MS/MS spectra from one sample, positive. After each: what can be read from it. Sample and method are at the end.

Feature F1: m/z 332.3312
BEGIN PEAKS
332.3312 (100.0) C23H42N+ precursor
91.0543 (38.5) C7H7+
240.2689 (24.1) C16H34N+ (C7H8 lost)
END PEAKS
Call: [M]+ of C23H42N: Benzyl-dimethyl-tetradecylammonium, CCCCCCCCCCCCCC[N+](C)(C)Cc1ccccc1, or an isomer much like it. Likely class: Benzene and substituted derivatives. Confidence 0.97. Elutes at 353 s.
Structure candidates for C23H42N [M]+, most likely first: Benzyl-dimethyl-tetradecylammonium, CCCCCCCCCCCCCC[N+](C)(C)Cc1ccccc1 0.97; other 0.03

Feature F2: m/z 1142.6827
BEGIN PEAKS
286.1647 (100.0) C14H24NO5+
172.1333 (73.8) C9H18NO2+
314.1961 (64.6) C16H28NO5+
357.2390 (63.9)
186.1125 (58.9) C9H16NO3+
268.1540 (36.3) C14H22NO4+
200.1281 (34.4) C10H18NO3+
296.1849 (31.1)
499.3018 (29.1)
385.2337 (27.9)
END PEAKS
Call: [M+NH4]+ of C55H92N6O18; a weak lead is CC(C)CC1OC(=O)C(C)NC(=O)C(C(C)C)OC(=O)C(C)NC(=O)C(CC(C)C)OC(=O)C(C(C)C)NC(=O)C(C(C)C)OC(=O)C(C)NC(=O)C(CC(C)C)OC(=O)C(C(C)C)NC(=O)C(C(C)C)OC(=O)C(C)NC1=O or something close to it. Likely class: Peptidomimetics. Confidence 0.50. Elutes at 362 s.
Structure candidates for C55H92N6O18 [M+NH4]+, most likely first: CC(C)CC1OC(=O)C(C)NC(=O)C(C(C)C)OC(=O)C(C)NC(=O)C(CC(C)C)OC(=O)C(C(C)C)NC(=O)C(C(C)C)OC(=O)C(C)NC(=O)C(CC(C)C)OC(=O)C(C(C)C)NC(=O)C(C(C)C)OC(=O)C(C)NC1=O 0.07; CC(C)CC1OC(=O)C(C(C)C)NC(=O)C(C)OC(=O)C(C)NC(=O)C(CC(C)C)OC(=O)C(C(C)C)NC(=O)C(C(C)C)OC(=O)C(C)NC(=O)C(CC(C)C)OC(=O)C(C(C)C)NC(=O)C(C(C)C)OC(=O)C(C)NC1=O 0.06; other 0.87

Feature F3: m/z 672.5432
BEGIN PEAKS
537.4878 (100.0) C34H65O4+ (C4H9NO4 lost)
399.2746 (60.0) C22H39O6+
413.2900 (54.4) C23H41O6+
95.0857 (46.0) C7H11+
299.2582 (40.1) C18H35O3+
81.0701 (33.3) C6H9+
313.2737 (31.0) C19H37O3+
109.1012 (27.3) C8H13+
101.0234 (26.4) C4H5O3+
83.0857 (23.5) C6H11+
END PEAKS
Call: Tentative composition C38H74NO8+. Elutes at 346 s.

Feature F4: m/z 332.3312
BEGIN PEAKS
332.3312 (100.0) C23H42N+ precursor
91.0543 (38.5) C7H7+
240.2688 (21.2) C16H34N+ (C7H8 lost)
END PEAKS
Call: [M]+ of C23H42N: Benzyl-dimethyl-tetradecylammonium, CCCCCCCCCCCCCC[N+](C)(C)Cc1ccccc1, or an isomer much like it. Likely class: Benzene and substituted derivatives. Confidence 0.97. Elutes at 347 s.
Structure candidates for C23H42N [M]+, most likely first: Benzyl-dimethyl-tetradecylammonium, CCCCCCCCCCCCCC[N+](C)(C)Cc1ccccc1 0.97; other 0.03

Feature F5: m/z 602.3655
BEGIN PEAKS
172.1334 (100.0) C9H18NO2+
314.1961 (62.8) C16H28NO5+
200.1282 (54.7) C10H18NO3+
357.2390 (18.2) C18H33N2O5+
385.2335 (10.5) C19H33N2O6+
158.1178 (4.6) C8H16NO2+
186.1128 (4.2) C9H16NO3+
END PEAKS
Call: Tentative composition C29H52N3O10+. Confidence 0.50. Elutes at 298 s.

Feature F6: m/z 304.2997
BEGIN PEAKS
304.2997 (100.0) C21H38N+ precursor
91.0543 (48.7) C7H7+
212.2375 (28.0) C14H30N+ (C7H8 lost)
END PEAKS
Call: [M]+ of C21H38N: Benzododecinium, CCCCCCCCCCCC[N+](C)(C)Cc1ccccc1, or an isomer much like it. Likely class: Benzene and substituted derivatives. Confidence 0.97. Elutes at 311 s.
Structure candidates for C21H38N [M]+, most likely first: Benzododecinium, CCCCCCCCCCCC[N+](C)(C)Cc1ccccc1 0.97; other 0.03

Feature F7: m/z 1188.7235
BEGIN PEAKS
357.2387 (100.0)
172.1333 (89.5) C9H18NO2+
186.1126 (85.2) C9H16NO3+
158.1177 (56.7) C8H16NO2+
499.3018 (50.3)
286.1645 (35.6) C14H24NO5+
385.2340 (26.3)
741.4631 (16.5)
154.1228 (14.6) C9H16NO+
314.1954 (12.4)
END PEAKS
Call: C57H102N7O19+; most likely C57H98N6O19 as [M+NH4]+. No structure assigned. Likely class: Peptidomimetics. Confidence 0.83. Elutes at 335 s.
Structure candidates for C57H98N6O19 [M+NH4]+, most likely first: CC(C)CC(O)C(=O)NC(C)C(=O)OC(C(=O)NC(C(=O)OC(CC(C)C)C(=O)NC(C)C(=O)OC(C(=O)NC(C(=O)OC(CC(C)C)C(=O)NC(C)C(=O)OC(C(=O)NC(C(=O)O)C(C)C)C(C)C)C(C)C)C(C)C)C(C)C)C(C)C 0.14; CC(C)CC(OC(=O)C(NC(=O)C(O)C(C)C)C(C)C)C(=O)NC(C)C(=O)OC(C(=O)NC(C(=O)OC(CC(C)C)C(=O)NC(C)C(=O)OC(C(=O)NC(C(=O)OC(CC(C)C)C(=O)NC(C)C(=O)O)C(C)C)C(C)C)C(C)C)C(C)C 0.11; CC(C)CC(OC(=O)C(N)C(C)C)C(=O)NC(C)C(=O)OC(C(=O)NC(C(=O)OC(CC(C)C)C(=O)NC(C)C(=O)OC(C(=O)NC(C(=O)OC(CC(C)C)C(=O)NC(C)C(=O)OC(C(=O)O)C(C)C)C(C)C)C(C)C)C(C)C)C(C)C 0.04; other 0.71

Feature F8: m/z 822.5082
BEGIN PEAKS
172.1334 (100.0) C9H18NO2+
200.1283 (51.6) C10H18NO3+
403.2444 (24.2) C19H35N2O7+
314.1961 (13.5) C16H28NO5+
385.2338 (5.2) C19H33N2O6+
357.2389 (4.7) C18H33N2O5+
END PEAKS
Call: Tentative composition C38H72N5O14+. Another ion of the same compound would help confirm this. Confidence 0.78. Elutes at 245 s.

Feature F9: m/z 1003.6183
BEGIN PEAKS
314.1959 (100.0) C16H28NO5+
172.1333 (93.6) C9H18NO2+
200.1281 (70.4) C10H18NO3+
357.2388 (36.8)
385.2336 (28.6)
556.3596 (23.3) C28H50N3O8+
698.4228 (11.2) C35H60N3O11+
485.2843 (9.6)
186.1125 (8.5) C9H16NO3+
940.5837 (7.3) C47H82N5O14+ (CH5NO2 lost)
END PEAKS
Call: C48H87N6O16+; most likely C48H83N5O16 as [M+NH4]+. No structure assigned. Confidence 0.81. Elutes at 329 s.
Structure candidates for C48H83N5O16 [M+NH4]+, most likely first: CC(C)CC(OC(=O)C(NC(=O)C(O)C(C)C)C(C)C)C(=O)NC(C)C(=O)OC(C(=O)NC(C(=O)OC(CC(C)C)C(=O)NC(C)C(=O)OC(C(=O)NC(C(=O)O)C(C)C)C(C)C)C(C)C)C(C)C (in silico) 0.15; other 0.85

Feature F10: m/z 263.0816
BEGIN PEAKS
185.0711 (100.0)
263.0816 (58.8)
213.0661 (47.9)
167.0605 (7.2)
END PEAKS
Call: Ion formula C16H11N2O2+; adduct and structure open. Elutes at 296 s.

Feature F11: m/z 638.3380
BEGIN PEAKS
223.0520 (100.0) C11H12O3P+
509.1854 (87.4) C25H35O7P2+ (C8H19N lost)
621.3125 (55.6) C33H51O7P2+ (NH3 lost)
279.1139 (42.2) C15H20O3P+
565.2473 (39.1) C29H43O7P2+ (C4H11N lost)
453.1231 (38.8) C21H27O7P2+ (C12H27N lost)
271.2059 (27.1) C19H27O+
335.1766 (26.9) C19H28O3P+
215.1432 (15.8) C15H19O+
241.0621 (12.4) C11H14O4P+
END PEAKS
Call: [M+NH4]+ of C33H50O7P2; best candidate, uncertain: CC(C)(C)c1ccc(OP2OCC3(CO2)COP(=O)(Oc2ccc(C(C)(C)C)cc2C(C)(C)C)OC3)c(C(C)(C)C)c1. Confidence 0.54. Elutes at 352 s.
Structure candidates for C33H50O7P2 [M+NH4]+, most likely first: CC(C)(C)c1ccc(OP2OCC3(CO2)COP(=O)(Oc2ccc(C(C)(C)C)cc2C(C)(C)C)OC3)c(C(C)(C)C)c1 0.54; other 0.46

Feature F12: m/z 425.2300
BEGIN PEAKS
271.2269 (100.0) C16H31O3+ (C3H7O5P lost)
155.0106 (49.7) C3H8O5P+
98.9843 (13.7) H4O4P+
284.2579 (11.0)
83.0858 (10.8) C6H11+
97.1012 (10.8) C7H13+
407.2198 (10.4) C19H36O7P+ (H2O lost)
123.1169 (10.1) C9H15+
109.1015 (9.9) C8H13+
95.0857 (9.4) C7H11+
END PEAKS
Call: Tentative composition C19H38O8P+. Likely class: Glycerophospholipids. Confidence 0.87. Elutes at 264 s.

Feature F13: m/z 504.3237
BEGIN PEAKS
375.1723 (100.0) C21H28O4P+ (C8H19N lost)
319.1093 (46.4) C17H20O4P+ (C12H27N lost)
431.2347 (43.7) C25H36O4P+ (C4H11N lost)
263.0467 (24.7) C13H12O4P+
487.2975 (24.3) C29H44O4P+ (NH3 lost)
END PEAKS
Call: [M+NH4]+ of C29H43O4P; best candidate, uncertain: CC(C)(C)c1cc2c(c(C(C)(C)C)c1)OP(=O)(O)Oc1c(cc(C(C)(C)C)cc1C(C)(C)C)C2. Confidence 0.63. Elutes at 334 s.
Structure candidates for C29H43O4P [M+NH4]+, most likely first: CC(C)(C)c1cc2c(c(C(C)(C)C)c1)OP(=O)(O)Oc1c(cc(C(C)(C)C)cc1C(C)(C)C)C2 0.63; other 0.37

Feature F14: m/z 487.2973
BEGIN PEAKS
375.1723 (100.0) C21H28O4P+ (C8H16 lost)
319.1094 (58.9) C17H20O4P+ (C12H24 lost)
263.0468 (45.4) C13H12O4P+
431.2348 (17.7) C25H36O4P+ (C4H8 lost)
END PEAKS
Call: [M+H]+ of C29H43O4P; best candidate, uncertain: CC(C)(C)c1cc2c(c(C(C)(C)C)c1)OP(=O)(O)Oc1c(cc(C(C)(C)C)cc1C(C)(C)C)C2. Likely class: Organic phosphoric acids and derivatives. Confidence 0.54. Elutes at 334 s.
Structure candidates for C29H43O4P [M+H]+, most likely first: CC(C)(C)c1cc2c(c(C(C)(C)C)c1)OP(=O)(O)Oc1c(cc(C(C)(C)C)cc1C(C)(C)C)C2 0.54; CC(C)(C)c1ccc2c(C(C)(C)C)c1Cc1c(C(C)(C)C)ccc(c1C(C)(C)C)OP(=O)(O)O2 0.04; COP1(=O)Oc2c(cc(C(C)(C)C)cc2C(C)(C)C)-c2cc(C(C)(C)C)cc(C(C)(C)C)c2O1 0.04; CC(C)(C)c1cc2c(c(C(C)(C)C)c1)Cc1c(cc(C(C)(C)C)cc1C(C)(C)C)OP(=O)(O)O2 0.04; other 0.34

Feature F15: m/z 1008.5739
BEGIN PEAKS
1008.5728 (100.0) C48H83N5NaO16+ precursor
425.2256 (19.8)
624.3422 (19.5)
354.1873 (19.2) C13H28N3O8+
525.2778 (15.3)
809.4492 (14.4)
435.2110 (11.4)
407.2152 (11.2)
308.1482 (6.4)
335.1589 (6.2) C15H24N2NaO5+
END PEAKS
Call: C48H83N5NaO16+; most likely C48H83N5O16 as [M+Na]+. No structure assigned. Another ion of the same compound would help confirm this. Confidence 0.75. Elutes at 329 s.

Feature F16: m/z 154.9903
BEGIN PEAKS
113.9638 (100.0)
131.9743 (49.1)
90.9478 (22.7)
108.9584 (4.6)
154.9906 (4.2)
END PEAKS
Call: Reads as inorganic or metal-containing ion. Confidence 0.80. Elutes at 286 s.

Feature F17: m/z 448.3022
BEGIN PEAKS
172.1334 (100.0) C9H18NO2+
200.1283 (37.6) C10H18NO3+
314.1961 (12.5) C16H28NO5+ (C5H14N2O2 lost)
END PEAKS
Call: C21H42N3O7+; most likely C21H38N2O7 as [M+NH4]+. No structure assigned. Confidence 0.90. Elutes at 244 s.

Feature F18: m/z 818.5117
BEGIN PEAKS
172.1334 (100.0) C9H18NO2+
314.1962 (75.6) C16H28NO5+
200.1283 (67.1) C10H18NO3+
357.2390 (24.1) C18H33N2O5+
385.2338 (21.9) C19H33N2O6+
556.3601 (16.0) C28H50N3O8+
485.2860 (8.3) C24H41N2O8+
186.1128 (6.0) C9H16NO3+
158.1178 (4.5) C8H16NO2+
154.1230 (4.4) C9H16NO+
END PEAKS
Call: Tentative composition C39H72N5O13+. Confidence 0.58. Elutes at 325 s.

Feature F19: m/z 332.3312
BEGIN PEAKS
332.3313 (100.0) C23H42N+ precursor
91.0543 (39.2) C7H7+
240.2688 (23.1) C16H34N+ (C7H8 lost)
END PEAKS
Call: [M]+ of C23H42N: Benzyl-dimethyl-tetradecylammonium, CCCCCCCCCCCCCC[N+](C)(C)Cc1ccccc1, or an isomer much like it. Likely class: Benzene and substituted derivatives. Confidence 0.97. Elutes at 330 s.
Structure candidates for C23H42N [M]+, most likely first: Benzyl-dimethyl-tetradecylammonium, CCCCCCCCCCCCCC[N+](C)(C)Cc1ccccc1 0.97; other 0.03

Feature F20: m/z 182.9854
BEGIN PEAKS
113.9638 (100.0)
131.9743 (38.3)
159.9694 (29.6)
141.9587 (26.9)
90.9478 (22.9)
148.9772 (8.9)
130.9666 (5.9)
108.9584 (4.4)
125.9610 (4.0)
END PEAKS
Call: Probably not a sample metabolite as such: iron adduct ion, FeC5H7N2O2+. Confidence 0.91. Elutes at 302 s.

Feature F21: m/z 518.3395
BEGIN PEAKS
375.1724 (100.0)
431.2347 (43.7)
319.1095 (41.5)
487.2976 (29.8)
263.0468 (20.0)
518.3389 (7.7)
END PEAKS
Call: Mass differences fit CH5N to 487.2976. Tentative formulas, best first: C30H49NO4P+ 0.34. Elutes at 334 s.

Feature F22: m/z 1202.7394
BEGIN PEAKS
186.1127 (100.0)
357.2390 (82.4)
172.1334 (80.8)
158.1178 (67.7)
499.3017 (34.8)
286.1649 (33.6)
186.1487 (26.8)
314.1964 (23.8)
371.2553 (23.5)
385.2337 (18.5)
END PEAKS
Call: Small ions: 172.1334 C9H18NO2+, 158.1178 C8H16NO2+. Elutes at 337 s.

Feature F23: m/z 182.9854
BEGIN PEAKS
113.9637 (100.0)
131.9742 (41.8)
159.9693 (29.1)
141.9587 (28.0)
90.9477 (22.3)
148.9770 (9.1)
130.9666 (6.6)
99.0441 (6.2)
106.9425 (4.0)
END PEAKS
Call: Reads as inorganic or metal-containing ion. Confidence 0.80. Elutes at 266 s.

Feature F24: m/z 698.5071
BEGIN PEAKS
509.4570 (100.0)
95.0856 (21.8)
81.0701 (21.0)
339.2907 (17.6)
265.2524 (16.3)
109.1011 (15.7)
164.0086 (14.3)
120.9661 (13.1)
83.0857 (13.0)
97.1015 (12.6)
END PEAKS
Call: Small ions: 109.1011 C8H13+, 97.1015 C7H13+, 95.0856 C7H11+, 83.0857 C6H11+, 81.0701 C6H9+. Elutes at 310 s.

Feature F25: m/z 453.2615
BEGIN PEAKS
299.2579 (100.0) C18H35O3+ (C3H7O5P lost)
155.0105 (47.6) C3H8O5P+
312.2614 (28.5)
95.0857 (18.8) C7H11+
98.9843 (15.3) H4O4P+
81.0701 (12.2) C6H9+
435.2515 (11.0) C21H40O7P+ (H2O lost)
109.1012 (9.2) C8H13+
85.1013 (8.2) C6H13+
97.1013 (8.0) C7H13+
END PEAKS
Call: Tentative composition C21H42O8P+. Confidence 0.70. Elutes at 293 s.

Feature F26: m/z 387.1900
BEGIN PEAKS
331.1303 (100.0) C17H19N2O5+ (C4H8 lost)
175.0159 (55.9)
115.0866 (51.5) C5H11N2O+
324.2896 (18.5)
264.2684 (17.6)
83.0493 (17.1) C5H7O+
231.0782 (6.9)
275.0692 (6.2)
387.1938 (5.4) C21H27N2O5+ precursor
116.0700 (4.8) C5H10NO2+
END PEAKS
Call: Tentative composition C21H27N2O5+. A better scan would help confirm this. Confidence 0.69. Elutes at 286 s.

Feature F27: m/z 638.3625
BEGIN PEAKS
638.3630 (100.0) C30H53N3NaO10+ precursor
539.2955 (44.4)
439.2437 (27.2)
270.2426 (19.6) C16H32NO2+
425.2251 (17.8) C19H34N2NaO7+
466.4235 (16.0)
368.2038 (15.1)
354.1895 (11.3) C16H29NNaO6+
497.4490 (9.8)
254.1355 (5.0)
END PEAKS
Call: Tentative composition C30H53N3NaO10+. Another ion of the same compound would help confirm this. Confidence 0.71. Elutes at 306 s.

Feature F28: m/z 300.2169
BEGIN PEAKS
90.0551 (100.0) C3H8NO2+
95.0856 (84.6) C7H11+
151.1482 (33.2) C11H19+ (C5H11NO4 lost)
254.2116 (31.5) C15H28NO2+ (CH2O2 lost)
300.2170 (29.2) C16H30NO4+ precursor
109.1013 (27.3) C8H13+ (C8H17NO4 lost)
81.0702 (25.4) C6H9+
282.2061 (19.0) C16H28NO3+ (H2O lost)
83.0858 (17.0) C6H11+
169.1589 (16.7) C11H21O+ (C5H9NO3 lost)
END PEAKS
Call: A weak lead: FA 13:1;O amide of alanine, C16H29NO4, [M+H]+. Confidence 0.62. Elutes at 275 s.

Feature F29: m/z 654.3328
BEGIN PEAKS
581.2433 (100.0) C29H43O8P2+ (C4H11N lost)
637.3054 (72.8) C33H51O8P2+ (NH3 lost)
525.1802 (42.9) C25H35O8P2+ (C8H19N lost)
337.0237 (35.6) C11H15O8P2+
393.0865 (21.1) C15H23O8P2+
469.1170 (13.0) C21H27O8P2+ (C12H27N lost)
147.1168 (10.5) C11H15+
83.0495 (7.3) C5H7O+
239.0475 (5.9) C11H12O4P+
END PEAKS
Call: [M+NH4]+ of C33H50O8P2; best candidate, uncertain: CC(C)(C)c1ccc(OP2(=O)OCC3(CO2)COP(=O)(Oc2ccc(C(C)(C)C)cc2C(C)(C)C)OC3)c(C(C)(C)C)c1. Likely class: Organic phosphoric acids and derivatives. Confidence 0.66. Elutes at 337 s.
Structure candidates for C33H50O8P2 [M+NH4]+, most likely first: CC(C)(C)c1ccc(OP2(=O)OCC3(CO2)COP(=O)(Oc2ccc(C(C)(C)C)cc2C(C)(C)C)OC3)c(C(C)(C)C)c1 0.66; other 0.34

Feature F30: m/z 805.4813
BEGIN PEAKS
172.1334 (100.0) C9H18NO2+
200.1283 (44.7) C10H18NO3+
314.1961 (12.9) C16H28NO5+
403.2444 (7.0) C19H35N2O7+
END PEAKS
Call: Tentative composition C38H69N4O14+. Confidence 0.84. Elutes at 245 s.
Structure candidates for C19H34N2O7 [2M+H]+, most likely first: CC(C)CC(OC(=O)C(NC(=O)C(O)C(C)C)C(C)C)C(=O)NC(C)C(=O)O 0.19; other 0.81

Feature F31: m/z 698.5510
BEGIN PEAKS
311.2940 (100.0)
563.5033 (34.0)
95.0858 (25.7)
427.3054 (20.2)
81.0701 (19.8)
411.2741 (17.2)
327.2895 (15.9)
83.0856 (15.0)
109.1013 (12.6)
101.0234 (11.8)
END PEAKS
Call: Small ions: 109.1013 C8H13+, 101.0234 C4H5O3+, 95.0858 C7H11+, 83.0856 C6H11+, 81.0701 C6H9+. Tentative formulas, best first: C40H77NO6P+ 0.16. Elutes at 357 s.

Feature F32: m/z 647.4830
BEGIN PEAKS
81.0701 (100.0) C6H9+
225.0914 (55.3) C15H13O2+
95.0856 (43.2) C7H11+
121.1012 (31.3) C9H13+
107.0856 (23.8) C8H11+
251.1072 (22.2) C17H15O2+
109.1012 (22.1) C8H13+
187.0759 (21.7) C12H11O2+
93.0699 (19.2) C7H9+
227.1080 (19.1)
END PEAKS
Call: Tentative composition C46H63O2+. Confidence 0.58. Elutes at 346 s.

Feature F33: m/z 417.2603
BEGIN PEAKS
186.1491 (100.0) C10H20NO2+
86.0966 (24.2) C5H12N+
214.1440 (20.0) C11H20NO3+
328.2121 (8.8) C17H30NO5+ (C3H7NO2 lost)
END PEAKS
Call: C20H37N2O7+; most likely C20H36N2O7 as [M+H]+. No structure assigned. Likely class: Peptidomimetics. Confidence 0.71. Elutes at 263 s.

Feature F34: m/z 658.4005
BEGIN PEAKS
299.2583 (100.0) C18H35O3+
95.0858 (14.3) C7H11+
317.2698 (12.2) C18H37O4+
97.1012 (8.6) C7H13+
111.1175 (8.3) C8H15+
85.0286 (8.0) C4H5O2+
274.1419 (7.5)
480.0501 (7.0)
81.0700 (6.8) C6H9+
120.9651 (6.2)
END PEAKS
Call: Tentative composition C30H60NO14+. Elutes at 293 s.

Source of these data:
Organism: Bacillus cereus
MS platform: Q Exactive
Preparation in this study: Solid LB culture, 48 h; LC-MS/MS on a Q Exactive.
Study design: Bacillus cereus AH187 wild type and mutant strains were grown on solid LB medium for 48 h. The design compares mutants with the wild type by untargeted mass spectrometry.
Genotype: tasA mutant
Strain: AH187
Time: 48 h
Medium: LB agar
Dataset: Baccereus
